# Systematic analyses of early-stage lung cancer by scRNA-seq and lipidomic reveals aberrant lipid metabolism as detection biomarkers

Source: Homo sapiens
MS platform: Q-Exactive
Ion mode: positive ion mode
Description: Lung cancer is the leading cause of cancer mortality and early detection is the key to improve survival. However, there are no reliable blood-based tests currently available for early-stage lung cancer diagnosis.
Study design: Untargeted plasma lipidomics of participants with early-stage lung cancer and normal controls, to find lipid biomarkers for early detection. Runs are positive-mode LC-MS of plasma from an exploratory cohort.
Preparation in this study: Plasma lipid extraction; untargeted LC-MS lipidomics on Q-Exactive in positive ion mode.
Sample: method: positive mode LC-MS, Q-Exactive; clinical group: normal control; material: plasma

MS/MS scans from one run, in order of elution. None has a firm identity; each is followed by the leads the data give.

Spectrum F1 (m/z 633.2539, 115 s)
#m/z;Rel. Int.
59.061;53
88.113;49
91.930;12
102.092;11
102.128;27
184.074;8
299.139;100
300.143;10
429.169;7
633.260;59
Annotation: Ion formula probably C33H37N4O9+. This ion alone may not settle the call. Confidence 0.58.

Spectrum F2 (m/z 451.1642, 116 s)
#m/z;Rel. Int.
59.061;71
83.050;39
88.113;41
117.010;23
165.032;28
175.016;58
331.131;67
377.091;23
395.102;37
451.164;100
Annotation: Neutral losses: C4H8 to 395.102. By mass alone: 88.113 C5H14N+, 59.061 C2H7N2+. Formula candidates: C21H28N2O7P+, score 0.26. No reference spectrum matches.

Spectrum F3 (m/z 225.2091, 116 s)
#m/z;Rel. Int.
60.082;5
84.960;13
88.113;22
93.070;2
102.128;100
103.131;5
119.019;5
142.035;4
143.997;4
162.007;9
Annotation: By mass alone: 102.128 C6H16N+, 88.113 C5H14N+. No formula scored well. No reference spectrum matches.

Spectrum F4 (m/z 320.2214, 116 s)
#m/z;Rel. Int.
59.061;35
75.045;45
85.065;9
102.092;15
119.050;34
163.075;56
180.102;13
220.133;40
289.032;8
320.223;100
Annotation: Fragments: 220.133 C13H18NO2+, 163.075 C10H11O2+, 75.045 C3H7O2+. Likely formula C19H29NO3 ([M+H]+, ion C19H30NO3+). Confidence 0.74.

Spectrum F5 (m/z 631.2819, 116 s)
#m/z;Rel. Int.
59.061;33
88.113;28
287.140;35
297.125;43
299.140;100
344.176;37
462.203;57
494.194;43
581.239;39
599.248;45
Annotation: Main product ions: 599.248 C33H35N4O7+, 462.203 C26H28N3O5+, 299.140 C17H19N2O3+, 297.125 C17H17N2O3+. Likely formula C34H38N4O8 ([M+H]+, ion C34H39N4O8+). Class: Tetrapyrroles and derivatives. Confidence 0.74.

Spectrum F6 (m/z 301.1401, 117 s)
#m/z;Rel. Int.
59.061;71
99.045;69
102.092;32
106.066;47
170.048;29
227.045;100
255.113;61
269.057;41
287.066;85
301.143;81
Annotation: By mass alone: 106.066 C7H8N+, 59.061 C2H7N2+. No formula scored well. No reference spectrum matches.

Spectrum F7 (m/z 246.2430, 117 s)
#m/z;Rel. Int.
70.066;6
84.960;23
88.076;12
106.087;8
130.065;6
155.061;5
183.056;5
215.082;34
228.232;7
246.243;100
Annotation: Neutral losses: H2O to 228.232. Composition C14H32NO2+; not identified further.

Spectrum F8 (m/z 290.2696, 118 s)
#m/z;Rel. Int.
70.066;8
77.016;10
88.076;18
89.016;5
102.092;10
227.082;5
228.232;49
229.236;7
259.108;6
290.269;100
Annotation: Assigned ions: 228.232 C14H30NO+, 88.076 C4H10NO+. [M+H]+ of C16H35NO3; a weak lead is 2-[decyl-[2-(2-hydroxyethoxy)ethyl]amino]ethanol, CCCCCCCCCCN(CCO)CCOCCO or something close to it. Confidence 0.63.
Candidates for C16H35NO3 [M+H]+, with the chance of each: 2-[decyl-[2-(2-hydroxyethoxy)ethyl]amino]ethanol, CCCCCCCCCCN(CCO)CCOCCO (63%) | something else (37%)

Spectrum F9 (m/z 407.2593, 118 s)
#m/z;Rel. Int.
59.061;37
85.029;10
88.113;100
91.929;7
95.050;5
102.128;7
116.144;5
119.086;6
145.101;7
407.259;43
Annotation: By mass alone: 116.144 C7H18N+, 102.128 C6H16N+, 88.113 C5H14N+, 85.029 C4H5O2+, 59.061 C2H7N2+. No formula scored well. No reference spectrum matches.

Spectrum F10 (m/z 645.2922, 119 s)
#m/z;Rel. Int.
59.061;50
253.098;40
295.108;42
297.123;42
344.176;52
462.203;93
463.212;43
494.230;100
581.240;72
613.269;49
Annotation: Neutral losses: CH4O to 613.269. Likely formula C35H40N4O8 ([M+H]+, ion C35H41N4O8+). Confidence 0.76.
Candidates for C35H40N4O8 [M+H]+, with the chance of each: C=CC1=C(C)C(=C(OC)c2[nH]c(C(OC)c3[nH]c(C=C4NC(=O)C(C)=C4C=C)c(C)c3CCC(=O)O)c(CCC(=O)O)c2C)NC1=O (19%) | something else (81%)

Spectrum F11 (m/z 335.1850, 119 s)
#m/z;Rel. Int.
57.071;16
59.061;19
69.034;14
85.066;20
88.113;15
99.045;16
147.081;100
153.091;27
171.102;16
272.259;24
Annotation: Ion formula probably C19H27O5+. This spectrum alone may not be enough to confirm it. Confidence 0.64.

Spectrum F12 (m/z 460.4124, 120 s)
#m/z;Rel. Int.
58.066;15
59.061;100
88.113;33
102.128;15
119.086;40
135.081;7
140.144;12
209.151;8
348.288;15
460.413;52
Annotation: By mass alone: 140.144 C9H18N+, 102.128 C6H16N+, 88.113 C5H14N+, 59.061 C2H7N2+, 58.066 C3H8N+. No formula scored well. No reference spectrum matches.

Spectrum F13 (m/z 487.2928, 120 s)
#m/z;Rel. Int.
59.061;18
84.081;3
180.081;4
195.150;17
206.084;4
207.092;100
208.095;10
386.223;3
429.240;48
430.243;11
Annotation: Main product ions: 429.240 C25H29N6O+, 207.092 C14H11N2+. Ion formula probably C27H35N8O+. Confidence 0.57.

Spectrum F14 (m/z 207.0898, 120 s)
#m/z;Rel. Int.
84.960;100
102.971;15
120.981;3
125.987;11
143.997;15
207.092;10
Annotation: Likely calcium adduct ion: CaC8H18NONa+. Confidence 0.67.

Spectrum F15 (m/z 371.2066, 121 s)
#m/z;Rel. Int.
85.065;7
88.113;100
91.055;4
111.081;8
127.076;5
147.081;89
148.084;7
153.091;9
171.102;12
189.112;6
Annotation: By mass alone: 88.113 C5H14N+. Formula candidates: C20H27N4O3+, score 0.12. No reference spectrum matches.

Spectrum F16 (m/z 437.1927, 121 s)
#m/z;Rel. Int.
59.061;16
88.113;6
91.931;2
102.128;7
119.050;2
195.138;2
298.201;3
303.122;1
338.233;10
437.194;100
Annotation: By mass alone: 102.128 C6H16N+, 88.113 C5H14N+, 59.061 C2H7N2+. Formula candidates: C22H30KN4O3+, score 0.58. The first would be C22H30N4O3 as [M+K]+. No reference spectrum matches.

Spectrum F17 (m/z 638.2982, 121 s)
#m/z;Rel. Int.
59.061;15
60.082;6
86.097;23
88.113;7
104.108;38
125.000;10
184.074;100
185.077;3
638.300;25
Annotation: By mass alone: 104.108 C5H14NO+, 88.113 C5H14N+, 86.097 C5H12N+, 60.082 C3H10N+, 59.061 C2H7N2+. Commonly read as 104.108 (choline), though other structures fit. No formula scored well. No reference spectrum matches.

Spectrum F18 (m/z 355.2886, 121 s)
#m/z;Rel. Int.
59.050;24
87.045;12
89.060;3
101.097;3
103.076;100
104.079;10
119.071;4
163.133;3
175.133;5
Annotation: Likely formula C17H36O6 ([M+NH4]+, ion C17H40NO6+). The selected precursor is its M+1 isotope peak. Confidence 0.80.

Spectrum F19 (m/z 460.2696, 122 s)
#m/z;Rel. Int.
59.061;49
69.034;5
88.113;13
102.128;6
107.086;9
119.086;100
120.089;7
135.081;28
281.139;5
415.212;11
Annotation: Neutral losses: C2H7N to 415.212. By mass alone: 119.086 C9H11+, 107.086 C8H11+, 102.128 C6H16N+, 88.113 C5H14N+, 59.061 C2H7N2+. No formula scored well. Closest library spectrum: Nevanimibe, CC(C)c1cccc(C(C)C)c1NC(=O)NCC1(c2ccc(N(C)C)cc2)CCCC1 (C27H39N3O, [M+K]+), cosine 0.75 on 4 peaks; too weak to name it.

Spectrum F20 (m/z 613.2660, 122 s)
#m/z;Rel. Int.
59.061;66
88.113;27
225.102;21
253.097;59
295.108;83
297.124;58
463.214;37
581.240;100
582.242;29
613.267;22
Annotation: Neutral losses: CH4O to 581.240. Likely formula C34H36N4O7 ([M+H]+, ion C34H37N4O7+). Confidence 0.77.

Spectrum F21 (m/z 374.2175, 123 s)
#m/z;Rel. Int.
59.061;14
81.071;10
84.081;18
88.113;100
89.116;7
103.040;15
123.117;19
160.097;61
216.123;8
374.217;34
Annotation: By mass alone: 103.040 C4H7O3+, 88.113 C5H14N+, 84.081 C5H10N+, 81.071 C6H9+. Commonly read as 84.081 (lysine or pipecolate immonium), though other structures fit. Formula candidates: C18H32NO7+, score 0.51. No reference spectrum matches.

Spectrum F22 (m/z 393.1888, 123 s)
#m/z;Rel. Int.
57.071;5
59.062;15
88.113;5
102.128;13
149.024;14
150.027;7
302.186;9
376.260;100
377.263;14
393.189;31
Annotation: By mass alone: 102.128 C6H16N+, 88.113 C5H14N+, 59.062 C2H7N2+, 57.071 C4H9+. No formula scored well. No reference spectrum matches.

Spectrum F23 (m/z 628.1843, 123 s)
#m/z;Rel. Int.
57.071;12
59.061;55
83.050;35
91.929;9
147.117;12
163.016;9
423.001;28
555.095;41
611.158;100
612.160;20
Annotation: Neutral losses: NH3 to 611.158. By mass alone: 59.061 C2H7N2+, 57.071 C4H9+. Formula candidates: C22H34N3O18+, score 0.50. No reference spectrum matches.

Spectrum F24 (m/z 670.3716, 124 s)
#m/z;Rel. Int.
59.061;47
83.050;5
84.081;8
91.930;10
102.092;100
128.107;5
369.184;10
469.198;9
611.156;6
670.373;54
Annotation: By mass alone: 84.081 C5H10N+, 59.061 C2H7N2+. No formula scored well. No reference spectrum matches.

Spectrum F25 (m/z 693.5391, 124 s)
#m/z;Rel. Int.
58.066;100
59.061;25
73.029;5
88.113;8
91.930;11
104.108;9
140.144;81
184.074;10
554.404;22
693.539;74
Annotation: By mass alone: 140.144 C9H18N+, 104.108 C5H14NO+, 88.113 C5H14N+, 59.061 C2H7N2+, 58.066 C3H8N+. Formula candidates: C38H74N2NaO7+, score 0.10. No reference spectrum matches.

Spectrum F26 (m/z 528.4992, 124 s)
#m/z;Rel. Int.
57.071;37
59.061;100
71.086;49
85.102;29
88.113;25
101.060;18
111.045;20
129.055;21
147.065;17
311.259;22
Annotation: Composition C32H66NO4+; not identified further. Confidence 0.95.

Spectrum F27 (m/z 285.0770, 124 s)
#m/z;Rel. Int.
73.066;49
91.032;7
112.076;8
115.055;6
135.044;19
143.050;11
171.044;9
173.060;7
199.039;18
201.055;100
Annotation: Ion formula probably C16H14ClN2O+. A better scan would help confirm this. Much of the strong signal is not assigned to this ion.

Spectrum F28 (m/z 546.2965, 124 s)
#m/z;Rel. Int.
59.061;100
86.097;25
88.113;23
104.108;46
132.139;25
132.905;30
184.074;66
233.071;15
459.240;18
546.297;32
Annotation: By mass alone: 132.139 C7H18NO+, 104.108 C5H14NO+, 88.113 C5H14N+, 86.097 C5H12N+, 59.061 C2H7N2+. Commonly read as 104.108 (choline), though other structures fit. No formula scored well. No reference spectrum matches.

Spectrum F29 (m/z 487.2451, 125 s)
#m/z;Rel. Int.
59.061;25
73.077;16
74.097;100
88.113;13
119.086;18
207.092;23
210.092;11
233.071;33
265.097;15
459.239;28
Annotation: By mass alone: 119.086 C9H11+, 88.113 C5H14N+, 74.097 C4H12N+, 73.077 C3H9N2+, 59.061 C2H7N2+. No formula scored well. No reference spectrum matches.

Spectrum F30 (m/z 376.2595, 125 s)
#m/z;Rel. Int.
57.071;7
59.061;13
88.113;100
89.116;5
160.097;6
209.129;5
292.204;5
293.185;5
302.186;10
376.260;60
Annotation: Likely formula C21H33N3O3 ([M+H]+, ion C21H34N3O3+). A better scan would help confirm this. Confidence 0.72.
Candidates for C21H33N3O3 [M+H]+, with the chance of each: CC(C)(C)C(=O)Nc1cc(NC(=O)C(C)(C)C)cc(NC(=O)C(C)(C)C)c1 (29%) | CC(C)(C)C(=O)c1c(N)c(C(=O)C(C)(C)C)c(N)c(C(=O)C(C)(C)C)c1N (6%) | CC(C)(C)C(=O)Nc1cccc(NC(=O)C(C)(C)C)c1NC(=O)C(C)(C)C (4%) | CC(C)CC(=O)Nc1cc(NC(=O)C(C)(C)C)cc(NC(=O)C(C)(C)C)c1 (3%) | something else (58%)
